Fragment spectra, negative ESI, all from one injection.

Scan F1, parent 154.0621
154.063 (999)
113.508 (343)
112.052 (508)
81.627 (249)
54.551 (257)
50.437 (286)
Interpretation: The ion is C6H8N3O2-. A better scan would help confirm this. Retention 383 s. Energy setting: 30.

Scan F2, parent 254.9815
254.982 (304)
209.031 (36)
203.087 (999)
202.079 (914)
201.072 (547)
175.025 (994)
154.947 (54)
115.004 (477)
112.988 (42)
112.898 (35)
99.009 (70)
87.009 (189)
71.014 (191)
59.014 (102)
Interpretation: Tentative composition C6H7O9S-. The call may need more than this one scan. The spectrum may be mixed. Retention 384 s. Energy setting: 40.

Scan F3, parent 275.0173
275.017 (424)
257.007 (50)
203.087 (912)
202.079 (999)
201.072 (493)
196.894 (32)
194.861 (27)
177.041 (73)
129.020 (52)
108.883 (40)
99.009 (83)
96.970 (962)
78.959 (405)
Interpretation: The ion is C6H12O10P-. Some main peaks are unassigned, so the spectrum may be mixed. Retention 385 s. Energy setting: 30.

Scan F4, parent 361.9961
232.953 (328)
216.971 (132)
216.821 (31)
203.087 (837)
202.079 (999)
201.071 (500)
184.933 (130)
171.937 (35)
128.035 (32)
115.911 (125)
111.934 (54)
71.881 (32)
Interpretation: Reads as inorganic or metal-containing ion. (p = 0.80). Retention 385 s. Energy setting: 40.

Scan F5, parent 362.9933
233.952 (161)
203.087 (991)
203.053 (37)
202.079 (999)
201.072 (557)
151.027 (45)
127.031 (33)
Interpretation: Reads as inorganic or metal-containing ion. A better scan would help confirm this. (p = 0.78). Retention 389 s. Energy setting: 40.

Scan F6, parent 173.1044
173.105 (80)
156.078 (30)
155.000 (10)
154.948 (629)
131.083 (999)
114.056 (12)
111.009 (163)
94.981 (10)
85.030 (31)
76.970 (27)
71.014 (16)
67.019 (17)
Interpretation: Likely Arginine, NC(N)=NCCCC(N)C(=O)O (C6H14N4O2, [M-H]-). (p = 0.85) The spectrum may be mixed. Retention 393 s. Energy setting: 40.
Peak formulas, by exact mass: 131.083 C5H11N2O2- (loss of CH2N2) | 173.105 C6H13N4O2- (precursor)
Chance of each structure for C6H14N4O2 [M-H]-: Arginine, NC(N)=NCCCC(N)C(=O)O: 0.85 | none of these: 0.15

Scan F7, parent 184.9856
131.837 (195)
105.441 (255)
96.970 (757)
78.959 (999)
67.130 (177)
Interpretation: Tentatively 3-phosphoglyceric acid, O=C(O)C(O)COP(=O)(O)O or a related isomer (C3H7O7P, [M-H]-). (p = 0.52) The spectrum may be mixed. Retention 394 s. Energy setting: 50.
Peak formulas, by exact mass: 78.959 O3P- | 96.970 H2O4P- (loss of C3H4O3)
Chance of each structure for C3H7O7P [M-H]-: 3-phosphoglyceric acid, O=C(O)C(O)COP(=O)(O)O: 0.41 | 2-phosphoglyceric acid, O=C(O)C(CO)OP(=O)(O)O: 0.24 | (3-hydroperoxy-2-oxopropyl) dihydrogen phosphate, O=C(COO)COP(=O)(O)O: 0.07 | none of these: 0.28

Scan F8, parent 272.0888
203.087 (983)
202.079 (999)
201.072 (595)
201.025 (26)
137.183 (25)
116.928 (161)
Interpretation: The ion is C10H14N3O6-. A better scan would help confirm this. Some main peaks are unassigned, so the spectrum may be mixed. Retention 396 s. Energy setting: 40.

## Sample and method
Acquired on: Thermo Orbitrap Exploris 120
This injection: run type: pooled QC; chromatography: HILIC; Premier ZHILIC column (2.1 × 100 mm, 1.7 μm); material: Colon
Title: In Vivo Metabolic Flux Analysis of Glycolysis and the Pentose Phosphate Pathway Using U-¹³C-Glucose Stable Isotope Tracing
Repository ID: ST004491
